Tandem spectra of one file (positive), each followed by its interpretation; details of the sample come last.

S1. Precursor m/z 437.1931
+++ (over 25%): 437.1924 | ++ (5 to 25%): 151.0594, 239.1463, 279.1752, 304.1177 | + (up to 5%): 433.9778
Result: Best ion formula, uncertain: C24H30NaO6+. A better scan would help confirm this. Retention time: 665 s.

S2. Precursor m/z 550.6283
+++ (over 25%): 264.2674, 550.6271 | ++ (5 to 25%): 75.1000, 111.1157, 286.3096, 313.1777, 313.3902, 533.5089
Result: The ion is C38H80N+. Retention time: 664 s.

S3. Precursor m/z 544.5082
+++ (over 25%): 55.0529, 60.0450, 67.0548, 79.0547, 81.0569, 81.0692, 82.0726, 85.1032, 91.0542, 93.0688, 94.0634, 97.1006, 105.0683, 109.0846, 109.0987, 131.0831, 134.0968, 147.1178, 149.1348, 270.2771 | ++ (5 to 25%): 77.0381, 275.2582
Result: Best ion formula, uncertain: C36H66NO2+. A better scan would help confirm this. Retention time: 663 s.
Fragment ions: 270.2771 = C17H36NO+; 97.1006 = C7H13+; 93.0688 = C7H9+; 91.0542 = C7H7+; 81.0692 = C6H9+; 79.0547 = C6H7+; 77.0381 = C6H5+; 67.0548 = C5H7+

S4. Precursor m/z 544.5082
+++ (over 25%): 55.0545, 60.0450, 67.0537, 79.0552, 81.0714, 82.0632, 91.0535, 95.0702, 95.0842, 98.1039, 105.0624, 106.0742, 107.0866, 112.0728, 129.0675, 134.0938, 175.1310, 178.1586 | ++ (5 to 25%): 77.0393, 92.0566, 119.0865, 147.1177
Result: Best ion formula, uncertain: C36H66NO2+. Retention time: 663 s.

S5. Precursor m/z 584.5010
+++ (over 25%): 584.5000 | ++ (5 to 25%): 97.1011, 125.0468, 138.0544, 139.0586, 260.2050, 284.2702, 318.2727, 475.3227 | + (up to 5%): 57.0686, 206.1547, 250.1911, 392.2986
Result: Best ion formula, uncertain: C36H67NNaO3+. This ion alone may not settle the call. Retention time: 662 s.

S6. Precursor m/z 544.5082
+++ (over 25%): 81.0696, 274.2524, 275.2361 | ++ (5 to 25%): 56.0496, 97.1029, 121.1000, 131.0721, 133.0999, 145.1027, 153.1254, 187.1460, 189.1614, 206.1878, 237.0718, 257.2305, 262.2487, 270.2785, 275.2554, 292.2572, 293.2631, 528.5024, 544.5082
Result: Best ion formula, uncertain: C36H66NO2+. A better scan would help confirm this. Retention time: 663 s.
Fragment ions: 544.5082 = C36H66NO2+ (precursor); 275.2361 = C19H31O+; 274.2524 = C19H32N+; 270.2785 = C17H36NO+; 133.0999 = C10H13+; 121.1000 = C9H13+; 81.0696 = C6H9+

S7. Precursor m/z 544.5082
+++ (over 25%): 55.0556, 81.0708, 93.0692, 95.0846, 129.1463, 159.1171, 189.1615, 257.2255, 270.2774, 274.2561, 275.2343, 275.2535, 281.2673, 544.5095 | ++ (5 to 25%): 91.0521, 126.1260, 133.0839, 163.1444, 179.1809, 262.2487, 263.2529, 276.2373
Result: Best ion formula, uncertain: C36H66NO2+. A better scan would help confirm this. Retention time: 661 s.

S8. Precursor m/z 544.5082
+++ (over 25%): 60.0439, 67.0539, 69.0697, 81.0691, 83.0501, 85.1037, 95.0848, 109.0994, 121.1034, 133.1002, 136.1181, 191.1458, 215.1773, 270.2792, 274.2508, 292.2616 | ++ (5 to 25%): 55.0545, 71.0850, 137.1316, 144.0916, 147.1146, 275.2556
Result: Best ion formula, uncertain: C36H66NO2+. Retention time: 661 s.
Fragment ions: 292.2616 = C19H34NO+; 274.2508 = C19H32N+; 270.2792 = C17H36NO+; 137.1316 = C10H17+; 133.1002 = C10H13+; 95.0848 = C7H11+; 81.0691 = C6H9+; 71.0850 = C5H11+; 69.0697 = C5H9+; 67.0539 = C5H7+; 60.0439 = C2H6NO+; 55.0545 = C4H7+

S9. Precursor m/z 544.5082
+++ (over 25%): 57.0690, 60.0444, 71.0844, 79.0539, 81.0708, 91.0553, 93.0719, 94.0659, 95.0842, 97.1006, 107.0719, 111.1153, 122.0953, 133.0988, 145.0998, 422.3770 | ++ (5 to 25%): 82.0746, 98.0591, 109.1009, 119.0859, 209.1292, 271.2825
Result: Best ion formula, uncertain: C36H66NO2+. A better scan would help confirm this. Retention time: 665 s.

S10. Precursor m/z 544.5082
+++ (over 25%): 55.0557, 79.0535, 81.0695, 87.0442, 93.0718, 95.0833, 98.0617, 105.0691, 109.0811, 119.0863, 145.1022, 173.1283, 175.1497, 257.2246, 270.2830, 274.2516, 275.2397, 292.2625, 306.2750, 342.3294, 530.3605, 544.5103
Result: Best ion formula, uncertain: C36H66NO2+. A better scan would help confirm this. Retention time: 664 s.

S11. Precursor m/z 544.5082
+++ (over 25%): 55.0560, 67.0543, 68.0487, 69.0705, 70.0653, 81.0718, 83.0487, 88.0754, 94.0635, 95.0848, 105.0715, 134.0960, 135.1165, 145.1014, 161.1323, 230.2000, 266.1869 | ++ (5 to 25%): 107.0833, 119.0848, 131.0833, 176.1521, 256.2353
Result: Best ion formula, uncertain: C36H66NO2+. A better scan would help confirm this. Retention time: 661 s.
Fragment ions: 161.1323 = C12H17+; 145.1014 = C11H13+; 135.1165 = C10H15+; 119.0848 = C9H11+; 95.0848 = C7H11+; 83.0487 = C5H7O+; 69.0705 = C5H9+; 67.0543 = C5H7+

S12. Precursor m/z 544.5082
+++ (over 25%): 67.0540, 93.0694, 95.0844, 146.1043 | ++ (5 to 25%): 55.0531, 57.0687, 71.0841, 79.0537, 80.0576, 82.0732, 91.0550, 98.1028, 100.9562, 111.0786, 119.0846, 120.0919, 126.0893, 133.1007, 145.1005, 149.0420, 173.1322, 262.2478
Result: Probably FA 36:5, C36H62O2, as [M+NH4]+. Retention time: 662 s.
Fragment ions: 173.1322 = C13H17+; 145.1005 = C11H13+; 133.1007 = C10H13+; 119.0846 = C9H11+; 95.0844 = C7H11+; 93.0694 = C7H9+; 79.0537 = C6H7+; 67.0540 = C5H7+; 55.0531 = C4H7+

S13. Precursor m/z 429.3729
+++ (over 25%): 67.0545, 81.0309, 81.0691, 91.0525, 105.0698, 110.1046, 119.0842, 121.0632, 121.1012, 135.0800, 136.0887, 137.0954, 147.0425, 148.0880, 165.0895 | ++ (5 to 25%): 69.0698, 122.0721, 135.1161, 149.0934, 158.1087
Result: Best ion formula, uncertain: C29H49O2+. Retention time: 661 s.
Fragment ions: 165.0895 = C10H13O2+; 158.1087 = C12H14+•; 148.0880 = C10H12O+•; 137.0954 = C9H13O+; 136.0887 = C9H12O+•; 135.1161 = C10H15+; 135.0800 = C9H11O+; 122.0721 = C8H10O+•; 121.1012 = C9H13+; 119.0842 = C9H11+; 105.0698 = C8H9+; 81.0691 = C6H9+; 69.0698 = C5H9+; 67.0545 = C5H7+

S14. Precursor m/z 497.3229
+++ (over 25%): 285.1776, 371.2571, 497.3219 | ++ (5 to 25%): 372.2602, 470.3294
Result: Best ion formula, uncertain: C29H46NaO5+. A better scan would help confirm this. Retention time: 662 s.
Fragment ions: 497.3219 = C29H46NaO5+ (precursor); 371.2571 = C24H35O3+

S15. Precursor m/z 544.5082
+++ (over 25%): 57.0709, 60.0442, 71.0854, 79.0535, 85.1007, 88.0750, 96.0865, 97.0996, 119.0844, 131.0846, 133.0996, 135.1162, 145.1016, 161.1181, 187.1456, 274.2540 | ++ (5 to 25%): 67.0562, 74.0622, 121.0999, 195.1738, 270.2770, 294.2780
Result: Best ion formula, uncertain: C36H66NO2+. A better scan would help confirm this. Retention time: 662 s.
Fragment ions: 294.2780 = C19H36NO+; 270.2770 = C17H36NO+; 195.1738 = C13H23O+; 145.1016 = C11H13+; 135.1162 = C10H15+; 131.0846 = C10H11+; 121.0999 = C9H13+; 119.0844 = C9H11+; 85.1007 = C6H13+; 79.0535 = C6H7+; 71.0854 = C5H11+

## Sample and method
Source: Tunicata
MS platform: 6545 Q-TOF LC/MS
Preparation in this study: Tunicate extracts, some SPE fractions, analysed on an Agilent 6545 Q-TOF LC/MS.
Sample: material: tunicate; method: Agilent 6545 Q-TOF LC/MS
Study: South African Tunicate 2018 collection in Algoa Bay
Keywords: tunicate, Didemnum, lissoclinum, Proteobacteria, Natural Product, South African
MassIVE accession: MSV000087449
